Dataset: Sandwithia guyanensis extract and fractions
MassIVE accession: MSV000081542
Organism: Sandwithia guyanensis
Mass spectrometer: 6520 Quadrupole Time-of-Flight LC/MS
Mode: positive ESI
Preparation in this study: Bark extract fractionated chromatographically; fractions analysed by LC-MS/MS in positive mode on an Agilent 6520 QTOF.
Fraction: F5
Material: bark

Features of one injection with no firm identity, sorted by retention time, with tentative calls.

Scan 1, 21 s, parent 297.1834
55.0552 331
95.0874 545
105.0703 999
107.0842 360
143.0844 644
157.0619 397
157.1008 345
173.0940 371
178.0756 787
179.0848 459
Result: Tentative composition C20H25O2+.

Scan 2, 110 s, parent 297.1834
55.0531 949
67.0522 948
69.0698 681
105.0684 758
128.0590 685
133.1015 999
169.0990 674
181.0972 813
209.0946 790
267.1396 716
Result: Tentative composition C20H25O2+.

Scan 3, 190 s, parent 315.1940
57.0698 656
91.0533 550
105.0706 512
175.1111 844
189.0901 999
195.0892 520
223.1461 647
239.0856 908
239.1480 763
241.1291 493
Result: Composition C20H27O3+; not identified further.
